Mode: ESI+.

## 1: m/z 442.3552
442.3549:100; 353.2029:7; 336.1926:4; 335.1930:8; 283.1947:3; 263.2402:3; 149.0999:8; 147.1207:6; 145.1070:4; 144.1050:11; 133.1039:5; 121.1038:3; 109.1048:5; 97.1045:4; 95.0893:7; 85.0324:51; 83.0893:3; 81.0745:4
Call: Tentative composition C25H48NO5+. Eluted at 345 s.

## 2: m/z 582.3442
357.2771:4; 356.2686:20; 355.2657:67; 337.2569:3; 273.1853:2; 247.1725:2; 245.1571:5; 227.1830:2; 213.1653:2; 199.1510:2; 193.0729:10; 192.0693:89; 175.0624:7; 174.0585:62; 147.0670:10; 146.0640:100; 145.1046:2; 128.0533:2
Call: The ion is C34H48NO7+. A better scan would help confirm this. Much of the strong signal is not assigned to this ion. Eluted at 374 s.

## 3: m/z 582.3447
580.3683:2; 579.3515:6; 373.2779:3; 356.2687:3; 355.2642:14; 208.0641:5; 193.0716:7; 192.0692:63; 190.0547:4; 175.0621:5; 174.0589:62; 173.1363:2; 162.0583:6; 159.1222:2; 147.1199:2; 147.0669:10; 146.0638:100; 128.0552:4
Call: Tentative composition C34H48NO7+. A better scan would help confirm this. Much of the strong signal is not assigned to this ion. Eluted at 362 s.

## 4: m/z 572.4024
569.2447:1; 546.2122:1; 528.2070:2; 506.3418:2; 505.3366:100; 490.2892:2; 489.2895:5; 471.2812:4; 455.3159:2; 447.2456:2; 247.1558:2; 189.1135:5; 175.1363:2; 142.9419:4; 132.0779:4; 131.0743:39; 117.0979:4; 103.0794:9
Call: The ion is C27H58NO11+. Likely class: Organooxygen compounds. A better scan would help confirm this. (p = 0.95). Eluted at 329 s.

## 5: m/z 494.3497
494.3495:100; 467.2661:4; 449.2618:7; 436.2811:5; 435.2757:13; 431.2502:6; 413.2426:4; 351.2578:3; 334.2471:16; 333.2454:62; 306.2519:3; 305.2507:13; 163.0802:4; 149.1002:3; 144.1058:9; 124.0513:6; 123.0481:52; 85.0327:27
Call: Mass differences fit C3H9N to 435.2757. Tentative composition C28H48NO6+. A better scan would help confirm this. Eluted at 341 s.

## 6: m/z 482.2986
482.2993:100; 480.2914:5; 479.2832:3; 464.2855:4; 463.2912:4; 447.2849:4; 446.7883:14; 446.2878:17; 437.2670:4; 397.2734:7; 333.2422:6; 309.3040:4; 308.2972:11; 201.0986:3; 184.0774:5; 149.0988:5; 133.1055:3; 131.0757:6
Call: Mass differences fit H2O to 464.2855. Eluted at 394 s.

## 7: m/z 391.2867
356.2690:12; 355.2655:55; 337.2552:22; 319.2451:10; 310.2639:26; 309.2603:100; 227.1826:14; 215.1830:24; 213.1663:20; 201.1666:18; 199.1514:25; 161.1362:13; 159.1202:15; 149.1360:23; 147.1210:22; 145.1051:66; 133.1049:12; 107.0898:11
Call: Mass differences fit 2 H2O to 355.2655, 3 H2O to 337.2552. The ion is C24H39O4+. A better scan would help confirm this. Eluted at 349 s.

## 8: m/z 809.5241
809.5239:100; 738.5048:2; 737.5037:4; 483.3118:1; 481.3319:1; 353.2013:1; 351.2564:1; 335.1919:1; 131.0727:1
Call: Tentative composition C39H78NaO15+. Another ion of the same compound would help confirm this. Eluted at 397 s.

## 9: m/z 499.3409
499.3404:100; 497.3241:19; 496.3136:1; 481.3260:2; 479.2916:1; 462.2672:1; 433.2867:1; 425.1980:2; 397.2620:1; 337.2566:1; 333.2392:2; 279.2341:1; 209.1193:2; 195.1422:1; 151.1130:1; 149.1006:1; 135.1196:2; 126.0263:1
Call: Tentative composition C29H48NaO5+. A better scan would help confirm this. Eluted at 336 s.

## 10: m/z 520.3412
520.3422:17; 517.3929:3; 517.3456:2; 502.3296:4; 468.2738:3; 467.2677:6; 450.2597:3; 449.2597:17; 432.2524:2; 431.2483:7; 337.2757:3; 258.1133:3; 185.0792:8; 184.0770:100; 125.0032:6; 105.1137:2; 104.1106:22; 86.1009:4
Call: C26H51NO7P+; most likely C26H50NO7P as [M+H]+. No structure assigned. Likely class: Glycerophospholipids. (p = 0.95). Eluted at 387 s.

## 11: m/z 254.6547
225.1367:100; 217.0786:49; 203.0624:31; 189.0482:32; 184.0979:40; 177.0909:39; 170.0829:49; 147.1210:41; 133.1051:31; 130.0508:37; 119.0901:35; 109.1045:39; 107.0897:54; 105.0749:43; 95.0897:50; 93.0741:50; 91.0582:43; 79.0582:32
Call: Unassigned. Eluted at 370 s.

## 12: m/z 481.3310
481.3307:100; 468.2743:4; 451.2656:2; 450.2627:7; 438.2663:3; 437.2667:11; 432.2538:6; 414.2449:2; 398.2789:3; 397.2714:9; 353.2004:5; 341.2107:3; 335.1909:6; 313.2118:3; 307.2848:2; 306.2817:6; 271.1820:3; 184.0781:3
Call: No annotation. Eluted at 373 s.

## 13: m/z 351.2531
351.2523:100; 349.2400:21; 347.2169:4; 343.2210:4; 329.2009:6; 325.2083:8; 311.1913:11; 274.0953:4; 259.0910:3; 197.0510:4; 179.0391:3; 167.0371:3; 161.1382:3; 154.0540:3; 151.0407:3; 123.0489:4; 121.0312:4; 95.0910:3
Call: The ion is C19H36NaO4+. Another ion of the same compound would help confirm this. Eluted at 392 s.

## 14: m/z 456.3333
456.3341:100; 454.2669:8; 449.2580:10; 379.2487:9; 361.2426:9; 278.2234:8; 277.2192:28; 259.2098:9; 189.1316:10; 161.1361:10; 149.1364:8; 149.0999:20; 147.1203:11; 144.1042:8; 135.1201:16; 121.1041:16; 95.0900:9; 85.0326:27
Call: Assigned ions: 379.2487 C22H35O5+, 277.2192 C18H29O2+. Tentative composition C25H46NO6+. Eluted at 338 s.

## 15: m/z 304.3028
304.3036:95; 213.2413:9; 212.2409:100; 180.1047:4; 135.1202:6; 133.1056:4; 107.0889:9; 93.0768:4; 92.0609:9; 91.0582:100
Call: Tentative composition C21H38N+. A better scan would help confirm this. Much of the strong signal is not assigned to this ion. Eluted at 389 s.

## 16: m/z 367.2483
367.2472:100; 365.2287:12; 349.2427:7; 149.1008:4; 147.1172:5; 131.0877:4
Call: The ion is C19H36NaO5+. Another ion of the same compound would help confirm this. Eluted at 372 s.

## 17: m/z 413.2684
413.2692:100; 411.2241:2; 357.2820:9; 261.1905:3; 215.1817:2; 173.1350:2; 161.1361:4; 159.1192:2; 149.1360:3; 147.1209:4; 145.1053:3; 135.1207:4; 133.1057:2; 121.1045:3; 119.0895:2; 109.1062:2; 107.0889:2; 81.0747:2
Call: C24H38NaO4+; most likely C24H38O4 as [M+Na]+. No structure assigned. Eluted at 348 s.

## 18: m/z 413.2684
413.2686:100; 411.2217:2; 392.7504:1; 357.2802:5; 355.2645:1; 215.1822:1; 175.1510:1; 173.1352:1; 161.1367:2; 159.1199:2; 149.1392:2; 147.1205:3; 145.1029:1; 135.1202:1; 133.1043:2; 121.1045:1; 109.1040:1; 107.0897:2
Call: Main product ions: 215.1822 C16H23+, 145.1029 C11H13+. C24H38NaO4+; most likely C24H38O4 as [M+Na]+. No structure assigned. Eluted at 350 s.

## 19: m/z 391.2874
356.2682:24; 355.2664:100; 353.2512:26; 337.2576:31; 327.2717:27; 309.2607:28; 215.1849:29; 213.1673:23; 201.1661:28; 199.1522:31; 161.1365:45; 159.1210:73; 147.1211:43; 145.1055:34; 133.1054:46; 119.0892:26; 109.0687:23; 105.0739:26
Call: Mass differences fit 2 H2O to 355.2664, 3 H2O to 337.2576, CH2O2 + H2O to 327.2717. The ion is C24H39O4+. A better scan would help confirm this. Much of the strong signal is not assigned to this ion. Eluted at 339 s.

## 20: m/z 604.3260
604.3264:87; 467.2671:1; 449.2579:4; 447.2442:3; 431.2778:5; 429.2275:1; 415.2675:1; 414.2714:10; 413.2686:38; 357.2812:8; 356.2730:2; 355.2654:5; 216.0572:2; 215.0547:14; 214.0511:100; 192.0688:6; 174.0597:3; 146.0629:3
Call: Tentative composition C34H47NNaO7+. (p = 0.64). Eluted at 376 s.
Possible structures for C34H47NO7 [M+Na]+ (probability): CC(CCC(=O)O)C1CCC2C3C(O)CC4CC(OC(=O)CC5C(=O)Nc6ccccc65)CCC4(C)C3CC(O)C12C (in silico) 23%; something else 77%

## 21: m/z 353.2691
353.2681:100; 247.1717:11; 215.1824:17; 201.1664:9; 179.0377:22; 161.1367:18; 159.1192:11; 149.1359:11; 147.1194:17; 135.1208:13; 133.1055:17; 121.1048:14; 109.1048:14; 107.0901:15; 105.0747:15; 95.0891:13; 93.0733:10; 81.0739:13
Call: Tentative composition C21H37O4+. A better scan would help confirm this. Much of the strong signal is not assigned to this ion. Eluted at 382 s.

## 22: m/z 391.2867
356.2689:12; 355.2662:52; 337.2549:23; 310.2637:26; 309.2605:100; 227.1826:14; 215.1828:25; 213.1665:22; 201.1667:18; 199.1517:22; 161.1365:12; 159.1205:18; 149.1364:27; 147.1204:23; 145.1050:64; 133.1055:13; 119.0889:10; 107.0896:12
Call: Mass differences fit 2 H2O to 355.2662, 3 H2O to 337.2549. The ion is C24H39O4+. A better scan would help confirm this. Much of the strong signal is not assigned to this ion. Eluted at 351 s.

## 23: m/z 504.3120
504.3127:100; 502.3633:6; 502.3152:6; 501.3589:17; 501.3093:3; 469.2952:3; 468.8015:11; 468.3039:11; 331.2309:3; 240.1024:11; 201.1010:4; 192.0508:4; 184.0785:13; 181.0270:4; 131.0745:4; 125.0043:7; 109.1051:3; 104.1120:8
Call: Tentative composition C25H47NO7P+. Possibly formed in the source. Eluted at 396 s.

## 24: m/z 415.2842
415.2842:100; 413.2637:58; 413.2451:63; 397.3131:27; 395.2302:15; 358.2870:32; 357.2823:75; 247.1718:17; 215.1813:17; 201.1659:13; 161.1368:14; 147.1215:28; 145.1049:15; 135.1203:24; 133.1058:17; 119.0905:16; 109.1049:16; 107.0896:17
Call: The ion is C24H40NaO4+. A better scan would help confirm this. Eluted at 373 s.

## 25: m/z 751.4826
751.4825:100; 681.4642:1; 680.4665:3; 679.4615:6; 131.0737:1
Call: Tentative composition C36H72NaO14+. Another ion of the same compound would help confirm this. (p = 0.65). Eluted at 379 s.

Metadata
Organism or sample type: Mus musculus
Instrument: impact
Study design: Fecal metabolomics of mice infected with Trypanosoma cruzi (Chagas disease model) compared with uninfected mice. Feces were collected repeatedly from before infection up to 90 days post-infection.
Run details: treatment: Trypanosoma cruzi infection (CL+Luc); time: day 17 post-infection; material: feces; extract: 50% methanol; method: LC-MS C18 positive ESI, maXis Impact; infection phase: post; health: Chagas disease (infected); latitude and longitude as deposited: 32.84 N, 117.26 W
Repository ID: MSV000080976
